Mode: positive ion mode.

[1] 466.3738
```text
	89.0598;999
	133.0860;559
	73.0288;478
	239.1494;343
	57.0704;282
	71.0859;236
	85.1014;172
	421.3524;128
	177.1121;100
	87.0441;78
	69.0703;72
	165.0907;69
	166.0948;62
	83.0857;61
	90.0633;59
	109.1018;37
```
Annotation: C24H52NO7+; most likely C24H48O7 as [M+NH4]+. No structure assigned. Likely class: Carboxylic acids and derivatives. This scan alone may not settle the call. Confidence 0.78. Retention time: 5.7 min.
Peaks:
- 57.0704 C4H9+
- 69.0703 C5H9+
- 71.0859 C5H11+
- 73.0288 C3H5O2+
- 83.0857 C6H11+
- 85.1014 C6H13+
- 87.0441 C4H7O2+
- 165.0907 C10H13O2+
- 239.1494 C10H23O6+
- 421.3524 C23H49O6+ (CH3NO lost)
Structure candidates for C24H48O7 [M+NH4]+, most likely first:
- CCCCCCCCCCCCCC(=O)OCCOCCOCCOCCOCCO, p=5%
- CCCCCCCCCCCCCOCCOCCOCCOCCOCCOC=O (in silico), p=5%
- CCCCCCCCCCCCOCCOCCOCCOCCOCCOC(C)=O, p=3%
- not listed, p=87%

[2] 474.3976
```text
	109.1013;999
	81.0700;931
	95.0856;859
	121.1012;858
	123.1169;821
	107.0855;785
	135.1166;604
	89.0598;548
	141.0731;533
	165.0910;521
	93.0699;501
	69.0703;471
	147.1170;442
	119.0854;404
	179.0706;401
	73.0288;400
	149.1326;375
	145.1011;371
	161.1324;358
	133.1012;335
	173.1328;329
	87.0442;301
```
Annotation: Small ions: 173.1328 C13H17+, 161.1324 C12H17+, 149.1326 C11H17+, 147.1170 C11H15+, 145.1011 C11H13+, 135.1166 C10H15+, 133.1012 C10H13+, 123.1169 C9H15+, 121.1012 C9H13+, 119.0854 C9H11+, 109.1013 C8H13+, 107.0855 C8H11+, 95.0856 C7H11+, 93.0699 C7H9+, 89.0598 C4H9O2+, 87.0442 C4H7O2+, 81.0700 C6H9+, 73.0288 C3H5O2+, 69.0703 C5H9+. Retention time: 5.6 min.

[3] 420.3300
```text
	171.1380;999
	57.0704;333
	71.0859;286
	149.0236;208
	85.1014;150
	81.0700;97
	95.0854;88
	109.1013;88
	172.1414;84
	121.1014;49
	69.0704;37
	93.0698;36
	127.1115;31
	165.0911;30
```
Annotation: C22H46NO6+; most likely C22H42O6 as [M+NH4]+. No structure assigned. Confidence 0.89. Retention time: 5.7 min.
Peaks:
- 57.0704 C4H9+
- 71.0859 C5H11+
- 81.0700 C6H9+
- 85.1014 C6H13+
- 95.0854 C7H11+
- 109.1013 C8H13+
- 121.1014 C9H13+
- 171.1380 C10H19O2+
Structure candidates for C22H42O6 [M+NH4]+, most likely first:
- 2-[2-(2-octanoyloxyethoxy)ethoxy]ethyl octanoate, CCCCCCCC(=O)OCCOCCOCCOC(=O)CCCCCCC, p=18%
- Triethylene glycol bis(2-ethylhexanoate), CCCCC(CC)C(=O)OCCOCCOCCOC(=O)C(CC)CCCC, p=4%
- not listed, p=78%

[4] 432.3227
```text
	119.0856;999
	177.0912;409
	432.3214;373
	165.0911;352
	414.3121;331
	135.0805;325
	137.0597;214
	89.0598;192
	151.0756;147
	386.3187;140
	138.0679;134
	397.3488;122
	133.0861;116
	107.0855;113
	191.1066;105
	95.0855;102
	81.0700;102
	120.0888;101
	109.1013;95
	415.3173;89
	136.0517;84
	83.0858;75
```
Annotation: Neutral losses: H2O to 414.3121, CH2O2 to 386.3187. Small ions: 119.0856 C9H11+, 109.1013 C8H13+, 107.0855 C8H11+, 95.0855 C7H11+, 89.0598 C4H9O2+, 83.0858 C6H11+, 81.0700 C6H9+. Retention time: 5.7 min.

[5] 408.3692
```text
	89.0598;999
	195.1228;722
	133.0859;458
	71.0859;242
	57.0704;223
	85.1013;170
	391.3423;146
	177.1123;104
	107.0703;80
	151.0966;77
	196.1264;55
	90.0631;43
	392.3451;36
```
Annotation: Tentatively 2-[2-[2-(2-tetradecoxyethoxy)ethoxy]ethoxy]ethanol, CCCCCCCCCCCCCCOCCOCCOCCOCCO or a related isomer (C22H46O5, [M+NH4]+). Likely class: Organooxygen compounds. Confidence 0.62. Retention time: 5.7 min.
Peaks:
- 57.0704 C4H9+
- 71.0859 C5H11+
- 85.1013 C6H13+
- 107.0703 C4H11O3+
- 151.0966 C6H15O4+
- 195.1228 C8H19O5+
- 391.3423 C22H47O5+ (NH3 lost)
Structure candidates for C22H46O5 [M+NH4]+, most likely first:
- 2-[2-[2-(2-tetradecoxyethoxy)ethoxy]ethoxy]ethanol, CCCCCCCCCCCCCCOCCOCCOCCOCCO, p=62%
- not listed, p=38%

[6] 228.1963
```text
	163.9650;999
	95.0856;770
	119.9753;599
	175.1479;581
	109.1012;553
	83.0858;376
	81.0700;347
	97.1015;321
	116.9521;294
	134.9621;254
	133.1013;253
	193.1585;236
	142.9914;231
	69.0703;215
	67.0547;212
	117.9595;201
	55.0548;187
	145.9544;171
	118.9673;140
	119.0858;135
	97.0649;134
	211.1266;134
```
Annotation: Composition C13H26NO2+; not identified further. Confidence 0.99. Retention time: 5.7 min.
Peaks:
- 55.0548 C4H7+
- 67.0547 C5H7+
- 69.0703 C5H9+
- 81.0700 C6H9+
- 83.0858 C6H11+
- 95.0856 C7H11+
- 97.0649 C6H9O+
- 97.1015 C7H13+
- 109.1012 C8H13+
- 119.0858 C9H11+
- 133.1013 C10H13+ (C3H13NO2 lost)
- 175.1479 C13H19+ (2 H2O + NH3 lost)
- 193.1585 C13H21O+ (H2O + NH3 lost)

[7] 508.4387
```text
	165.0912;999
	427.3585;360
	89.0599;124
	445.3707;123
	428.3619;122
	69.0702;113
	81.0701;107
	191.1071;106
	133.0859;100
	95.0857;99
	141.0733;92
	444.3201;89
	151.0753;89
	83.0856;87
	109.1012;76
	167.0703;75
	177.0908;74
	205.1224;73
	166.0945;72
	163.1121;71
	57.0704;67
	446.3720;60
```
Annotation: C31H58NO4+; most likely C31H54O4 as [M+NH4]+. No structure assigned. Likely class: Prenol lipids. Confidence 0.84. Retention time: 5.7 min.
Peaks:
- 57.0704 C4H9+
- 69.0702 C5H9+
- 81.0701 C6H9+
- 83.0856 C6H11+
- 95.0857 C7H11+
- 109.1012 C8H13+
- 151.0753 C9H11O2+
- 163.1121 C11H15O+
- 165.0912 C10H13O2+
- 167.0703 C9H11O3+
- 177.0908 C11H13O2+
- 191.1071 C12H15O2+
- 205.1224 C13H17O2+
- 427.3585 C29H47O2+ (C2H11NO2 lost)
- 445.3707 C29H49O3+ (C2H9NO lost)

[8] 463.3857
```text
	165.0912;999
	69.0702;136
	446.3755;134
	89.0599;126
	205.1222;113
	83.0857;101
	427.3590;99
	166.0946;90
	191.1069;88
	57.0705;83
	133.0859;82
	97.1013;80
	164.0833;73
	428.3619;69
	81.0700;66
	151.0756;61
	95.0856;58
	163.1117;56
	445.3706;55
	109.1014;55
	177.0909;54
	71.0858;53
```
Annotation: Small ions: 109.1014 C8H13+, 97.1013 C7H13+, 95.0856 C7H11+, 89.0599 C4H9O2+, 83.0857 C6H11+, 81.0700 C6H9+, 71.0858 C5H11+, 69.0702 C5H9+, 57.0705 C4H9+. Retention time: 5.7 min.

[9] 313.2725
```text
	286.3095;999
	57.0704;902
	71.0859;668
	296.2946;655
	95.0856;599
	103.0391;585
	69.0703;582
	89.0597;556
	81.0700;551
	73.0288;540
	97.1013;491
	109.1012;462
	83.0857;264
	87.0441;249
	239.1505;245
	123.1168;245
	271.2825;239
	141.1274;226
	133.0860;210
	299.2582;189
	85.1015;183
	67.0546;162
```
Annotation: Composition C19H37O3+; not identified further. May be an in-source fragment. Confidence 0.97. Retention time: 5.7 min.
Peaks:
- 57.0704 C4H9+
- 67.0546 C5H7+
- 69.0703 C5H9+
- 71.0859 C5H11+
- 73.0288 C3H5O2+
- 81.0700 C6H9+
- 83.0857 C6H11+
- 85.1015 C6H13+
- 87.0441 C4H7O2+
- 95.0856 C7H11+
- 97.1013 C7H13+
- 103.0391 C4H7O3+
- 109.1012 C8H13+
- 123.1168 C9H15+
- 141.1274 C9H17O+
- 299.2582 C18H35O3+ (CH2 lost)

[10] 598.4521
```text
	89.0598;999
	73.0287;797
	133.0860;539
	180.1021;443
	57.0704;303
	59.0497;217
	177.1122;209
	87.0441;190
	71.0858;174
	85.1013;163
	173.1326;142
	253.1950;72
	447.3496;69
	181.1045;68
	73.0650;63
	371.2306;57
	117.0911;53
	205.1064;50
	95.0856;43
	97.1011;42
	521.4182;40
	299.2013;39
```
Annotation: Composition C30H64NO10+; not identified further. This scan alone may not settle the call. Confidence 0.97. Retention time: 5.7 min.
Peaks:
- 57.0704 C4H9+
- 59.0497 C3H7O+
- 71.0858 C5H11+
- 73.0287 C3H5O2+
- 73.0650 C4H9O+
- 85.1013 C6H13+
- 87.0441 C4H7O2+
- 89.0598 C4H9O2+
- 95.0856 C7H11+
- 97.1011 C7H13+
- 117.0911 C6H13O2+
- 133.0860 C6H13O3+
- 173.1326 C13H17+
- 177.1122 C8H17O4+
- 180.1021 C10H14NO2+
- 205.1064 C9H17O5+
- 253.1950 C19H25+

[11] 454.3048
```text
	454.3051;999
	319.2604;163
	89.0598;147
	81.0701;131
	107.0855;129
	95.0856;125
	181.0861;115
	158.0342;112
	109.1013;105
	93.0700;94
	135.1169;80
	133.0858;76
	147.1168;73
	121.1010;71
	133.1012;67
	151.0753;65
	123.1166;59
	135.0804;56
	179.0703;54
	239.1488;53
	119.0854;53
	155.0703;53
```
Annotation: Small ions: 147.1168 C11H15+, 135.1169 C10H15+, 133.1012 C10H13+, 123.1166 C9H15+, 121.1010 C9H13+, 119.0854 C9H11+, 109.1013 C8H13+, 107.0855 C8H11+, 95.0856 C7H11+, 93.0700 C7H9+, 89.0598 C4H9O2+, 81.0701 C6H9+. Retention time: 5.6 min.

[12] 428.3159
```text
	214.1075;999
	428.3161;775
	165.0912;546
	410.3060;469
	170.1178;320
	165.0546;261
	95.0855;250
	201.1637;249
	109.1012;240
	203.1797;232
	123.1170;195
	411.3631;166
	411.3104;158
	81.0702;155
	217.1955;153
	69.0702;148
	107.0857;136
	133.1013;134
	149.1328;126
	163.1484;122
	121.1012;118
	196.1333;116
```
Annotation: Best ion formula, uncertain: C27H42NO3+. Confidence 0.76. Retention time: 5.7 min.
Peaks:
- 69.0702 C5H9+
- 81.0702 C6H9+
- 95.0855 C7H11+
- 107.0857 C8H11+
- 109.1012 C8H13+
- 121.1012 C9H13+
- 123.1170 C9H15+
- 133.1013 C10H13+
- 149.1328 C11H17+
- 163.1484 C12H19+
- 165.0546 C9H9O3+
- 165.0912 C10H13O2+
- 170.1178 C9H16NO2+
- 196.1333 C11H18NO2+
- 201.1637 C15H21+
- 203.1797 C15H23+
- 217.1955 C16H25+
- 410.3060 C27H40NO2+ (H2O lost)
- 428.3161 C27H42NO3+ precursor

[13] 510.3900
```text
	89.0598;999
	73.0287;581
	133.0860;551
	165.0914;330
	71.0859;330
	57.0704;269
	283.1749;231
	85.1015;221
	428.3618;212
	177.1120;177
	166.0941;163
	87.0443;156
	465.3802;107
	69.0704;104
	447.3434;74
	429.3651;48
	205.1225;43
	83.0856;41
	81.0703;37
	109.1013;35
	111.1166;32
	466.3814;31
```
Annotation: Small ions: 89.0598 C4H9O2+, 87.0443 C4H7O2+, 85.1015 C6H13+, 73.0287 C3H5O2+, 71.0859 C5H11+, 69.0704 C5H9+, 57.0704 C4H9+. Retention time: 5.7 min.

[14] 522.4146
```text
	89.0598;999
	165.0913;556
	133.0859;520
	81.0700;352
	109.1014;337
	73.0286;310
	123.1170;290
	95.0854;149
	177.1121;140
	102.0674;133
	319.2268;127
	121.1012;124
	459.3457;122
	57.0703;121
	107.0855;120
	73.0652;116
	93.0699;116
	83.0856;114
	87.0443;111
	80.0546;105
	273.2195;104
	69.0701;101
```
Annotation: Best ion formula, uncertain: C31H56NO5+. Confidence 0.75. Retention time: 5.7 min.
Peaks:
- 57.0703 C4H9+
- 69.0701 C5H9+
- 73.0286 C3H5O2+
- 73.0652 C4H9O+
- 81.0700 C6H9+
- 83.0856 C6H11+
- 87.0443 C4H7O2+
- 93.0699 C7H9+
- 95.0854 C7H11+
- 107.0855 C8H11+
- 109.1014 C8H13+
- 121.1012 C9H13+
- 123.1170 C9H15+
- 165.0913 C10H13O2+
- 273.2195 C19H29O+
- 319.2268 C20H31O3+
- 459.3457 C29H47O4+ (C2H9NO lost)

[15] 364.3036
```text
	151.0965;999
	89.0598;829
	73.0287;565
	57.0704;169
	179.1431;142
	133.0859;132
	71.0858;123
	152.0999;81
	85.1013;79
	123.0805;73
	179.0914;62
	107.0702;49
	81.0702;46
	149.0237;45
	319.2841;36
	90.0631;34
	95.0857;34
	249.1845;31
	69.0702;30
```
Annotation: Likely 2-[2-(2-dodecoxyethoxy)ethoxy]ethyl formate, CCCCCCCCCCCCOCCOCCOCCOC=O or a close isomer (C19H38O5, [M+NH4]+). Likely class: Carboxylic acids and derivatives. Confidence 0.70. Retention time: 5.7 min.
Peaks:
- 57.0704 C4H9+
- 71.0858 C5H11+
- 73.0287 C3H5O2+
- 81.0702 C6H9+
- 85.1013 C6H13+
- 107.0702 C4H11O3+
- 123.0805 C8H11O+
- 151.0965 C6H15O4+
- 179.0914 C7H15O5+
- 179.1431 C12H19O+
Structure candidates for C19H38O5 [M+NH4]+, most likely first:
- 2-[2-(2-dodecoxyethoxy)ethoxy]ethyl formate, CCCCCCCCCCCCOCCOCCOCCOC=O, p=70%
- not listed, p=30%

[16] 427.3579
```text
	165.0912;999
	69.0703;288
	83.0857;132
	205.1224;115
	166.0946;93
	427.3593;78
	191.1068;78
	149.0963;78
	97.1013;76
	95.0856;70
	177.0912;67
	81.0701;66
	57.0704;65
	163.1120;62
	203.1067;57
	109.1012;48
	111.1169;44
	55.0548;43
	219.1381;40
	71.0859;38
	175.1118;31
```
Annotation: C29H47O2+; most likely C29H46O2 as [M+H]+. No structure assigned. Likely class: Prenol lipids. Confidence 0.84. Retention time: 5.7 min.
Peaks:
- 55.0548 C4H7+
- 57.0704 C4H9+
- 69.0703 C5H9+
- 81.0701 C6H9+
- 83.0857 C6H11+
- 95.0856 C7H11+
- 97.1013 C7H13+
- 109.1012 C8H13+
- 111.1169 C8H15+
- 149.0963 C10H13O+
- 163.1120 C11H15O+
- 165.0912 C10H13O2+
- 177.0912 C11H13O2+
- 191.1068 C12H15O2+
- 203.1067 C13H15O2+
- 205.1224 C13H17O2+
- 427.3593 C29H47O2+ precursor
Structure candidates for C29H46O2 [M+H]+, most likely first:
- CC(C)=CCCC(C)=CCCC(C)CCCC1(C)CCc2c(C)c(O)c(C)c(C)c2O1, p=49%
- not listed, p=51%

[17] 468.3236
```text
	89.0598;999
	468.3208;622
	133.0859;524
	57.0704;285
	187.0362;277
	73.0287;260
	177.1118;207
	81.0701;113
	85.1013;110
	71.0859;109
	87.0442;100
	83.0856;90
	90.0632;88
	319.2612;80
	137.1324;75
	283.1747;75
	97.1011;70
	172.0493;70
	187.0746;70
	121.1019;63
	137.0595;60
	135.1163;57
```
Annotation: Small ions: 137.1324 C10H17+, 135.1163 C10H15+, 121.1019 C9H13+, 97.1011 C7H13+, 89.0598 C4H9O2+, 87.0442 C4H7O2+, 85.1013 C6H13+, 83.0856 C6H11+, 81.0701 C6H9+, 73.0287 C3H5O2+, 71.0859 C5H11+, 57.0704 C4H9+. Retention time: 5.7 min.

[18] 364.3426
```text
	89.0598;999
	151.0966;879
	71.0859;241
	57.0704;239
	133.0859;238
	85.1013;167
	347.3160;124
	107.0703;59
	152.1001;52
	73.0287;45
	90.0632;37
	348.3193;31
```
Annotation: Likely 2-[2-(2-tetradecoxyethoxy)ethoxy]ethanol, CCCCCCCCCCCCCCOCCOCCOCCO or a close isomer (C20H42O4, [M+NH4]+). Likely class: Organooxygen compounds. Confidence 0.71. Retention time: 5.7 min.
Peaks:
- 57.0704 C4H9+
- 71.0859 C5H11+
- 73.0287 C3H5O2+
- 85.1013 C6H13+
- 107.0703 C4H11O3+
- 151.0966 C6H15O4+
- 347.3160 C20H43O4+ (NH3 lost)
Structure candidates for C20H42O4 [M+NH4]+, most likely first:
- 2-[2-(2-tetradecoxyethoxy)ethoxy]ethanol, CCCCCCCCCCCCCCOCCOCCOCCO, p=71%
- not listed, p=29%

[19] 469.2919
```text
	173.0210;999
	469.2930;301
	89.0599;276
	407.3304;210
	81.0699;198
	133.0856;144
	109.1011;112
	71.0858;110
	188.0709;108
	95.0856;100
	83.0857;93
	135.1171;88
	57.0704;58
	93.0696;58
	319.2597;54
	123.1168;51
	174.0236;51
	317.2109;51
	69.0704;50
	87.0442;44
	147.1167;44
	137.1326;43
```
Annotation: Likely the lipid LPG O-16:1 (C22H45O8P, [M+H]+). This scan alone may not settle the call. Confidence 0.83. Retention time: 5.7 min.
Peaks:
- 57.0704 C4H9+
- 69.0704 C5H9+
- 71.0858 C5H11+
- 81.0699 C6H9+
- 83.0857 C6H11+
- 87.0442 C4H7O2+
- 89.0599 C4H9O2+
- 93.0696 C7H9+
- 95.0856 C7H11+
- 109.1011 C8H13+
- 123.1168 C9H15+
- 133.0856 C6H13O3+
- 135.1171 C10H15+
- 137.1326 C10H17+
- 147.1167 C11H15+
- 173.0210 C3H10O6P+
- 317.2109 C20H29O3+
- 469.2930 C22H46O8P+ precursor

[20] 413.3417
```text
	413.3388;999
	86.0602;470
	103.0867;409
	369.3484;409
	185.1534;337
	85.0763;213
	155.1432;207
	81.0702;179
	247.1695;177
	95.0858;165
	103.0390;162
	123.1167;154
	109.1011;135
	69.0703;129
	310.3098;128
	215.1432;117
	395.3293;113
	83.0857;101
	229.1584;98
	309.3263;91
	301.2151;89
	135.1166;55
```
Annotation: Best ion formula, uncertain: C28H45O2+. Confidence 0.70. Retention time: 5.7 min.
Peaks:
- 69.0703 C5H9+
- 81.0702 C6H9+
- 83.0857 C6H11+
- 95.0858 C7H11+
- 109.1011 C8H13+
- 123.1167 C9H15+
- 135.1166 C10H15+
- 155.1432 C10H19O+
- 185.1534 C11H21O2+
- 215.1432 C15H19O+
- 229.1584 C16H21O+
- 247.1695 C16H23O2+
- 301.2151 C20H29O2+
- 395.3293 C28H43O+ (H2O lost)
- 413.3388 C28H45O2+ precursor

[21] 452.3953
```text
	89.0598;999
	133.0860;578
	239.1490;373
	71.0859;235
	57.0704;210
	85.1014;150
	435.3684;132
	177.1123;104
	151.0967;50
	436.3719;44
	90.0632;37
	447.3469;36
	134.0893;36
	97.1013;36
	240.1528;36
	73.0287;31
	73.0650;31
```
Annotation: Tentatively CCCCCCCCCCCCCCOCCOCCOCCOCCOCCO or a related isomer (C24H50O6, [M+NH4]+). Likely class: Organooxygen compounds. Confidence 0.55. Retention time: 5.7 min.
Peaks:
- 57.0704 C4H9+
- 71.0859 C5H11+
- 85.1014 C6H13+
- 151.0967 C6H15O4+
- 239.1490 C10H23O6+
- 435.3684 C24H51O6+ (NH3 lost)
Structure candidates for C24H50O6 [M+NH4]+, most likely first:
- CCCCCCCCCCCCCCOCCOCCOCCOCCOCCO, p=55%
- not listed, p=45%

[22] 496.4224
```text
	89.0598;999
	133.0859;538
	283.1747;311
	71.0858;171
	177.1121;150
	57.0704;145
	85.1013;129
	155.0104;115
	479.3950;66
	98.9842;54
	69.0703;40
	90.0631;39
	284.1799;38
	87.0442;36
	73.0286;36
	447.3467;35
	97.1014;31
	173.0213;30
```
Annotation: Tentatively 3,6,9,12,15,18-Hexaoxadotriacontan-1-ol, CCCCCCCCCCCCCCOCCOCCOCCOCCOCCOCCO or a related isomer (C26H54O7, [M+NH4]+). Likely class: Organooxygen compounds. Confidence 0.57. Retention time: 5.7 min.
Peaks:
- 57.0704 C4H9+
- 69.0703 C5H9+
- 71.0858 C5H11+
- 85.1013 C6H13+
- 283.1747 C12H27O7+
- 479.3950 C26H55O7+ (NH3 lost)
Structure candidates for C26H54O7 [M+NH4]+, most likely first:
- 3,6,9,12,15,18-Hexaoxadotriacontan-1-ol, CCCCCCCCCCCCCCOCCOCCOCCOCCOCCOCCO, p=57%
- not listed, p=43%

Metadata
Species: Rattus norvegicus
MS platform: Q Exactive
Run details: material: feces
Project: ONR RatStudy
Repository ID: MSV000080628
